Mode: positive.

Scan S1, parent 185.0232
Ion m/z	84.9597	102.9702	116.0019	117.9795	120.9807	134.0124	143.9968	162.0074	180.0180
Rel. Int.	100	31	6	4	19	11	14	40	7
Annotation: Reads as calcium adduct ion (CaC5H9N2O3+). (p = 0.93). RT = 3.5 min

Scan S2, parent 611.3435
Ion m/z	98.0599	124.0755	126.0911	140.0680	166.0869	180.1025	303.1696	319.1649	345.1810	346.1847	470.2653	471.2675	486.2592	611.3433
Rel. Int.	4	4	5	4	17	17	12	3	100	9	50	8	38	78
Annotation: Peaks explained: 486.2592 C26H36N3O6+, 470.2653 C26H36N3O5+, 345.1810 C19H25N2O4+. Ion C33H47N4O7+, likely [M+H]+ of C33H46N4O7; structure open. Class: Tetrapyrroles and derivatives. (p = 0.87). RT = 3.5 min.
Structure candidates for C33H46N4O7 [M+H]+, most likely first: CCC1C(C=C2NC(Cc3[nH]c(CC4NC(=O)C(C(C)O)=C4C)c(C)c3CCC(=O)O)=C(CCC(=O)O)C2C)NC(=O)C1C (0.09); CCC1C(CC2=NC(Cc3[nH]c(CC4NC(=O)C(CCO)=C4C)c(C)c3CCC(=O)O)C(CCC(=O)O)=C2C)NC(=O)C1C (in silico) (0.07); CCC1=C(C)C(Cc2[nH]c(Cc3[nH]c(CC4NC(=O)C(C)C4CCO)c(C)c3CCC(=O)O)c(CCC(=O)O)c2C)NC1=O (in silico) (0.04); other (0.80)

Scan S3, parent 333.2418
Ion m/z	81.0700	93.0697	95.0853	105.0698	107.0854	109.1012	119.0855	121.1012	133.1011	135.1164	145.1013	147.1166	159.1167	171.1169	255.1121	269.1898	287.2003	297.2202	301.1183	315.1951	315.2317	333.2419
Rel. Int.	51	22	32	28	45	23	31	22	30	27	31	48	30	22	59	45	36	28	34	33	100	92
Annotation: Mass differences fit H2O to 315.2317, 2 H2O to 297.2202, C2H6O to 287.2003. Fragment formulas: 315.2317 C21H31O2+, 147.1166 C11H15+, 81.0700 C6H9+. Ion C21H33O3+, likely [M+H]+ of C21H32O3; structure open. Class: Steroids and steroid derivatives. (p = 0.85). RT = 3.5 min.
Structure candidates for C21H32O3 [M+H]+, most likely first: Alfaxalone, CC(=O)C1CCC2C3CCC4CC(O)CCC4(C)C3C(=O)CC12C (0.30); CC(=O)C1=CCC2C3CCC4CC(O)C(O)CC4(C)C3CCC12C (0.13); 21-Hydroxypregnenolone, CC12CCC(O)CC1=CCC1C2CCC2(C)C(C(=O)CO)CCC12 (0.12); CC(=O)C1CCC2C3CC(O)=C4CC(O)CCC4(C)C3CCC12C (0.08); other (0.37)

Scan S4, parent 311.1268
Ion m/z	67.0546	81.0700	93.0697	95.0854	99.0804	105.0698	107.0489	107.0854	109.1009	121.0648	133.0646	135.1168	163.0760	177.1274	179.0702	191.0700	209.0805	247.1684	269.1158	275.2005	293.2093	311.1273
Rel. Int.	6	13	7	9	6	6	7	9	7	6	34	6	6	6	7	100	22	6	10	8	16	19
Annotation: Mass differences fit C2H2O to 269.1158. Peaks explained: 209.0805 C11H13O4+, 191.0700 C11H11O3+, 133.0646 C9H9O+, 107.0854 C8H11+, 95.0854 C7H11+, 81.0700 C6H9+. Tentative composition C19H19O4+. (p = 0.69). RT = 3.5 min

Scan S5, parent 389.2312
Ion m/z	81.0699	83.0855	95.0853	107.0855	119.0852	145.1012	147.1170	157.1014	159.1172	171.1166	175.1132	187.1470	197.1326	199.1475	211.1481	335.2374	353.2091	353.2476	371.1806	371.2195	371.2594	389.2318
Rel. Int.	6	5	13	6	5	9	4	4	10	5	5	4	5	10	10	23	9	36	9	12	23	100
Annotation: Mass differences fit 2 H2O to 353.2091. Tentative composition C21H34NaO5+. This scan alone may not settle the call. (p = 0.77). RT = 3.5 min

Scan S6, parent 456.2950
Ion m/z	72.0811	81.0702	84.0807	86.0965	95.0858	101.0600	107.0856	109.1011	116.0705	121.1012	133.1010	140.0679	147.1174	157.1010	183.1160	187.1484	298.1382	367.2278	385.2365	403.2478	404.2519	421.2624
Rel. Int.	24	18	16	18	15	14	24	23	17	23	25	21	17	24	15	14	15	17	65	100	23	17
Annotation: Main product ions: 403.2478 C24H35O5+, 385.2365 C24H33O4+. Tentative composition C24H42NO7+. (p = 0.87). RT = 3.5 min

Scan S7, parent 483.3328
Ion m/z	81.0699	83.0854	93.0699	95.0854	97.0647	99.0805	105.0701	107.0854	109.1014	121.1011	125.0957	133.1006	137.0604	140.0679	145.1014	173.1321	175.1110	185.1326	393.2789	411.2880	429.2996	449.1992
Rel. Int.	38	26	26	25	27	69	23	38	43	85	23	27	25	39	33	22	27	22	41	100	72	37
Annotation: Peaks explained: 411.2880 C27H39O3+, 121.1011 C9H13+. Tentative composition C27H47O7+. (p = 0.55). RT = 3.6 min

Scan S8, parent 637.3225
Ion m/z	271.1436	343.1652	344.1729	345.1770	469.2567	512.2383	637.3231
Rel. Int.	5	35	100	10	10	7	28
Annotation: Tentative composition C34H45N4O8+. This ion alone may not settle the call. (p = 0.71). RT = 3.6 min

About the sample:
Species: Rattus norvegicus
Mass spectrometer: maXis
Sample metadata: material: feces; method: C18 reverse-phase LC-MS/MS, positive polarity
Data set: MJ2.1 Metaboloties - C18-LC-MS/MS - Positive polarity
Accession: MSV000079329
